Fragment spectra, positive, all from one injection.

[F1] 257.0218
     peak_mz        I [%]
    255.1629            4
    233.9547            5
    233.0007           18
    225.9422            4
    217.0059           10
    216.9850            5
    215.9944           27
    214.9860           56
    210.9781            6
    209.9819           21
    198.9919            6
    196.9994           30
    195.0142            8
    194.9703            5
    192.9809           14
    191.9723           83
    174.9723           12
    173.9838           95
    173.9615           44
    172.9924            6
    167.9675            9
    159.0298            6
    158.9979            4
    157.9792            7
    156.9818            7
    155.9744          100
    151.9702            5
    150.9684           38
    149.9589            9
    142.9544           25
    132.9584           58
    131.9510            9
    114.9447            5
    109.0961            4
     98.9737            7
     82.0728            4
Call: Likely inorganic or metal-containing ion. (p = 0.80). RT 14.8 min.

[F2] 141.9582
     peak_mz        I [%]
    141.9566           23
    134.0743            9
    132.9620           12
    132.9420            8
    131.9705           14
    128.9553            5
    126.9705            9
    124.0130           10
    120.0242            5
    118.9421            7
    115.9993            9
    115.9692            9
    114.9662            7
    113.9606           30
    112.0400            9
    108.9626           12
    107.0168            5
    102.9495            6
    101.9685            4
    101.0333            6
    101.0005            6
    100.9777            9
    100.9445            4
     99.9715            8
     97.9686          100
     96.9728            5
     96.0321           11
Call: Likely inorganic or metal-containing ion. (p = 0.80). RT 14.6 min.

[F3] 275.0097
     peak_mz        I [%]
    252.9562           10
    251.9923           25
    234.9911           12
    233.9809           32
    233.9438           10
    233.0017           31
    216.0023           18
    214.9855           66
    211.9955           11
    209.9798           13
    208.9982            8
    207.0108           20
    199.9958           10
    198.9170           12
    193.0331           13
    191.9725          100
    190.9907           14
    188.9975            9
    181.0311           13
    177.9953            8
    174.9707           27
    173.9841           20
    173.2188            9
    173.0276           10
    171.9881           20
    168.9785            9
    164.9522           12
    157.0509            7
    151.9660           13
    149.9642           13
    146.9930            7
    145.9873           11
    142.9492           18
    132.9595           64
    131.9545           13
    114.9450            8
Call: Ion formula probably C9H9Cl2N4O2+. This ion alone may not settle the call. RT 14.7 min.

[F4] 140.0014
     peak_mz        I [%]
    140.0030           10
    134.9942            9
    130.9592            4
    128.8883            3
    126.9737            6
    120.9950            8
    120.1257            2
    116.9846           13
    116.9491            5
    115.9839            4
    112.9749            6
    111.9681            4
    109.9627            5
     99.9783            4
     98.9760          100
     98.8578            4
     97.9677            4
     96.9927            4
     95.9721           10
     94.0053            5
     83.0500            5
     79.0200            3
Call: Likely inorganic or metal-containing ion. (p = 0.80). RT 14.7 min.

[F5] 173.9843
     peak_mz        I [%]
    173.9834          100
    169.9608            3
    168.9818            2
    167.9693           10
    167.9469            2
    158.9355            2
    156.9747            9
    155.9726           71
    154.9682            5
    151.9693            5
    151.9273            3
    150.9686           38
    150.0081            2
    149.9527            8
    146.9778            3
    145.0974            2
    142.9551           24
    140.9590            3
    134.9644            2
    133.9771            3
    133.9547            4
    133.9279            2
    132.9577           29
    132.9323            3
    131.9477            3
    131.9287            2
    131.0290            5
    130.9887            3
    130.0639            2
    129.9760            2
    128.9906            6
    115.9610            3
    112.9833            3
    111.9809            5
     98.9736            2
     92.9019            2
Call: Likely inorganic or metal-containing ion. (p = 0.80). RT 14.8 min.

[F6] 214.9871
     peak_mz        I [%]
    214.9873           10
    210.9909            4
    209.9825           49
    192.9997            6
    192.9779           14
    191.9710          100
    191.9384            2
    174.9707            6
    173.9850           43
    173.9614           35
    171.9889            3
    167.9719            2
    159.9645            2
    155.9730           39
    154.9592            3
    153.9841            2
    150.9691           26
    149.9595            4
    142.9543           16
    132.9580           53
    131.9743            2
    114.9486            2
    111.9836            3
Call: Likely inorganic or metal-containing ion. (p = 0.80). RT 14.7 min.

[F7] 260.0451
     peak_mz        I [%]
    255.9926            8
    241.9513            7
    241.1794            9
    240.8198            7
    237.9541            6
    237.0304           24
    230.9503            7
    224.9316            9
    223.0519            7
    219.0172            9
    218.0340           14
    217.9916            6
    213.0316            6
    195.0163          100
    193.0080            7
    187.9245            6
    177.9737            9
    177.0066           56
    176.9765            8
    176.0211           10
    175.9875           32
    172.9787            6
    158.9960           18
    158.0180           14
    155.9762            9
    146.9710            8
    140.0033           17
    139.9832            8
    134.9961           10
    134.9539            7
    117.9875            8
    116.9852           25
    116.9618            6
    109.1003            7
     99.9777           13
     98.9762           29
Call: Probably not a sample metabolite as such: calcium adduct ion, CaC8H14NO6+. A better scan would help confirm this. (p = 0.93). RT 14.4 min.

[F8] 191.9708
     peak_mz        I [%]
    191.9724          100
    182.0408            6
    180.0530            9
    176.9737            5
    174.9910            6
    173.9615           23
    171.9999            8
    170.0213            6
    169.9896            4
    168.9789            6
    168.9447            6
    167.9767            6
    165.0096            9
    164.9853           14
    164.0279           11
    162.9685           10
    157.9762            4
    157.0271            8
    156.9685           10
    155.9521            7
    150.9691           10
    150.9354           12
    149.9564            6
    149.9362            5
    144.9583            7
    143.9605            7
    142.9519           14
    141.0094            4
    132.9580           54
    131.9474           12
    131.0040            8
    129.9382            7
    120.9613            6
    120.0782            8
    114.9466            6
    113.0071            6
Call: Ion formula probably C5H4Cl2N3O+. A better scan would help confirm this. RT 14.7 min.

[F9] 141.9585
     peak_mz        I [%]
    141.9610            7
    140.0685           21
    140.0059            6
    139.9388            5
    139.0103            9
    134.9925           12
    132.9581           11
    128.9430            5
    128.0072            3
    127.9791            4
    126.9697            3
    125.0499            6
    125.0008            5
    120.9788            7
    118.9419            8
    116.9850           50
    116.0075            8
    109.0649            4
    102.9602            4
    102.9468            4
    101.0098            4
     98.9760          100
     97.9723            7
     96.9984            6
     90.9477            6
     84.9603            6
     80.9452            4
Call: Likely inorganic or metal-containing ion. (p = 0.80). RT 14.9 min.

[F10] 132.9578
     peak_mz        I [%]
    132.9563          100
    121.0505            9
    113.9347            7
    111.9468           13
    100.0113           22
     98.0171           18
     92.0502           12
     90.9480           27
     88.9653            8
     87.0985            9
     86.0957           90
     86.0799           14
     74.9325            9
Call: Probably not a sample metabolite as such: iron adduct ion, FeC2H5O3+. A better scan would help confirm this. (p = 0.94). RT 14.9 min.

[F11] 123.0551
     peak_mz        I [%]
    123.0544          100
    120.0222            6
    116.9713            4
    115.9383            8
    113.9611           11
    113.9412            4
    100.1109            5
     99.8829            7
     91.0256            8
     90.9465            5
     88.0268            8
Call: Ion formula probably C6H7N2O+. RT 14.4 min.

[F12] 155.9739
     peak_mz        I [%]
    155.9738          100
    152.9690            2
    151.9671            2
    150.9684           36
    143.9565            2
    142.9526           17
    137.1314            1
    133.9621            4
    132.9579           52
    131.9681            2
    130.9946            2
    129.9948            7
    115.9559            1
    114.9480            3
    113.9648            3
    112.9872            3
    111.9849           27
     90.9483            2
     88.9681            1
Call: Likely inorganic or metal-containing ion. (p = 0.80). RT 14.4 min.

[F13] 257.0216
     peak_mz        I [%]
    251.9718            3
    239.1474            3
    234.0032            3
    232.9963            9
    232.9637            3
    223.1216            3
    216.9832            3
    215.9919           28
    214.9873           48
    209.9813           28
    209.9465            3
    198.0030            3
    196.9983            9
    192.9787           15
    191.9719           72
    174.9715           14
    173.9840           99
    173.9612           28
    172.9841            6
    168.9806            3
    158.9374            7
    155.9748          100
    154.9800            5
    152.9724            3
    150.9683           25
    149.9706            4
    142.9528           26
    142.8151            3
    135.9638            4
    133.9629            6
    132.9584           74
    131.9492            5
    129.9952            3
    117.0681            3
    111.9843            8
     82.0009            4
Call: Likely inorganic or metal-containing ion. (p = 0.80). RT 14.4 min.

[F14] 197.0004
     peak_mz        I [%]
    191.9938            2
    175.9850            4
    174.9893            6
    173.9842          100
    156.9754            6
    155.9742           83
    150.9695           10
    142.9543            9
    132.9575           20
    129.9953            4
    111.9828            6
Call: Likely inorganic or metal-containing ion. (p = 0.80). RT 14.4 min.

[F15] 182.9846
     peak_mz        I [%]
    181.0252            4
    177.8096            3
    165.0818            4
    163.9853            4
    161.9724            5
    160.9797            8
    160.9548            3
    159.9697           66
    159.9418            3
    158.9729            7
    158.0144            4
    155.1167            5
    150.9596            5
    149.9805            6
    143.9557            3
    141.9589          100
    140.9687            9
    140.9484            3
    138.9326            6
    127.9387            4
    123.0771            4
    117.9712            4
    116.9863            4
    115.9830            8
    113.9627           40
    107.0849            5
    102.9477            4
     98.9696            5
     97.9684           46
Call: Likely inorganic or metal-containing ion. (p = 0.80). RT 14.8 min.

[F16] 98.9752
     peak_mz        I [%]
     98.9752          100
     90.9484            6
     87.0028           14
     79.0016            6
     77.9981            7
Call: Ion formula probably H3O4S+. May be an in-source fragment. RT 14.6 min.

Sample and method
MS platform: maXis
Sample: run type: pooled QC
Study: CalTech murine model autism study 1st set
